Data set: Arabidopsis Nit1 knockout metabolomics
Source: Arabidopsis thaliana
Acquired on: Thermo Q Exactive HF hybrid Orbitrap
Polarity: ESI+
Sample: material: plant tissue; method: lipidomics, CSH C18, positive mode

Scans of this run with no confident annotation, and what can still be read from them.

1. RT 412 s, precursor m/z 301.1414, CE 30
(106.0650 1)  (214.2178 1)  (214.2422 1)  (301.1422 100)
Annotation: Tentative composition C16H22NaO4+. This scan alone may not settle the call.

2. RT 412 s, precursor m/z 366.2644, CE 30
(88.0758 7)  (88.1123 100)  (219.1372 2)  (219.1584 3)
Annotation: Tentative composition C21H36NO4+.

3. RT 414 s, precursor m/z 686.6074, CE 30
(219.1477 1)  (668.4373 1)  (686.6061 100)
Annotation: Likely the lipid Cer 42:2;O3 (C42H81NO4, [M+Na]+). This ion alone may not settle the call.

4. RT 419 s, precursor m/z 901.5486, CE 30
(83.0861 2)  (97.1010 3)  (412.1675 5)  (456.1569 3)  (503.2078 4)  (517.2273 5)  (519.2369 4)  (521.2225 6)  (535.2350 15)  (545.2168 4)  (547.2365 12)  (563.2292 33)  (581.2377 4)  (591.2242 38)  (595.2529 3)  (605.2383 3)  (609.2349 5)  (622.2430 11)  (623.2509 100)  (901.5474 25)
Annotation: C55H73N4O7+; most likely C55H72N4O7 as [M+H]+. No structure assigned.

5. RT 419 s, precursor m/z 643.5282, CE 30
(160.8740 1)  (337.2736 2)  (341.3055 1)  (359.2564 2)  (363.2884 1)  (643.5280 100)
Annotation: C39H72NaO5+; most likely C39H72O5 as [M+Na]+. No structure assigned. Class: Glycerolipids.

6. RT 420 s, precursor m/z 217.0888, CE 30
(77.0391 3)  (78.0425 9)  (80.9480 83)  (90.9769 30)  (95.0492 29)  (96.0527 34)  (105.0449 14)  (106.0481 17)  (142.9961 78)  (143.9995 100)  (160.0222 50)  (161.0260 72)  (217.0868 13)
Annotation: Precursor loses C4H8 to 161.0260. Low-mass fragments fit 95.0492 C6H7O+. No formula scored well. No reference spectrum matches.

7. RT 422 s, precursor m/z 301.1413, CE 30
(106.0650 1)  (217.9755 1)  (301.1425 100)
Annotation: Tentative composition C16H22NaO4+. This scan alone may not settle the call.

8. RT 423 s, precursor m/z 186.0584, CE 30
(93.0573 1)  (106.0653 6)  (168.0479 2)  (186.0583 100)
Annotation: Precursor loses H2O to 168.0479. Tentative composition C8H12NO2S+. The call may need more than this one scan.

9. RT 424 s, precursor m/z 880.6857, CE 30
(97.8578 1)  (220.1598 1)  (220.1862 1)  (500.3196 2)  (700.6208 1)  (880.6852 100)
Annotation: Precursor loses C6H12O6 to 700.6208. C49H95NNaO10+; most likely C49H95NO10 as [M+Na]+. No structure assigned.

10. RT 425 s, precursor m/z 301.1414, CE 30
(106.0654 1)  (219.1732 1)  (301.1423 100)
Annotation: Tentative composition C16H22NaO4+. This scan alone may not settle the call.

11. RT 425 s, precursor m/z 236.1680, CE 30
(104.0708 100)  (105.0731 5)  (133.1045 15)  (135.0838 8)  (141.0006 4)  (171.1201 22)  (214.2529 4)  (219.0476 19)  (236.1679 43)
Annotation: Low-mass fragments fit 104.0708 C4H10NO2+. Tentative formulas, best first: C11H26NO2S+ 0.85. Top candidate: [M+H]+ of C11H25NO2S. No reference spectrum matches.

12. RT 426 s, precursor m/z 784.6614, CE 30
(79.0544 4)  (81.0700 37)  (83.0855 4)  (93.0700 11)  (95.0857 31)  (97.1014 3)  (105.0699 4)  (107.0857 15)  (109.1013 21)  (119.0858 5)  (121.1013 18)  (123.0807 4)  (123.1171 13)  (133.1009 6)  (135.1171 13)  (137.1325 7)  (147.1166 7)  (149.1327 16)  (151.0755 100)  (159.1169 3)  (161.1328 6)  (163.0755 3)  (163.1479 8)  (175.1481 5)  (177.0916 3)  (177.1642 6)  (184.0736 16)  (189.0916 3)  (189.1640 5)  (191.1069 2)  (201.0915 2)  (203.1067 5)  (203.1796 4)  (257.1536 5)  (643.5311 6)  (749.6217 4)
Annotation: Tentative composition C53H86NO3+.

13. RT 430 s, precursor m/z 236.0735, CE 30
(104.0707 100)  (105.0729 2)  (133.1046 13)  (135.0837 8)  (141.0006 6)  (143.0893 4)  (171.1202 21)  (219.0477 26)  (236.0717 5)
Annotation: Low-mass fragments fit 104.0707 C4H10NO2+. No formula scored well. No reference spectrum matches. The spectrum may be mixed.

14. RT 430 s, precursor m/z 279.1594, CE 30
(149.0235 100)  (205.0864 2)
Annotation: Tentatively Dibutyl phthalate, CCCCOC(=O)c1ccccc1C(=O)OCCCC or a related isomer (C16H22O4, [M+H]+).
Ranked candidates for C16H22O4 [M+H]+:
Dibutyl phthalate, CCCCOC(=O)c1ccccc1C(=O)OCCCC (48%)
Diisobutyl phthalate, CC(C)COC(=O)c1ccccc1C(=O)OCC(C)C (7%)
Octyl hydrogen phthalate, CCCCCCCCOC(=O)c1ccccc1C(=O)O (5%)
MEHP, CCCCC(CC)COC(=O)c1ccccc1C(=O)O (4%)
something else (36%)

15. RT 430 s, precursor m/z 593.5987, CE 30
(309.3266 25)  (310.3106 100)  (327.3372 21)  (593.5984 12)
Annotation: [M+H]+ of C38H76N2O2; probably CCCCCCCCCCCCCCCCCC(=O)NCCNC(=O)CCCCCCCCCCCCCCCCC or a near isomer. Class: Fatty Acyls.
Ranked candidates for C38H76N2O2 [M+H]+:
CCCCCCCCCCCCCCCCCC(=O)NCCNC(=O)CCCCCCCCCCCCCCCCC (75%)
something else (25%)

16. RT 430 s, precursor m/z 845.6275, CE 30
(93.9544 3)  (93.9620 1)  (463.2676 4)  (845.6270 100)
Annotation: [M+Na]+ of C52H86O7; probably CCC=CCC=CCC=CCCCCCCCC(=O)OCC1OC(OC2CCC3(C)C(=CCC4C3CCC3(C)C(C(C)CCC(C)C(C)C)CCC43)C2)C(O)C(O)C1O or a near isomer.
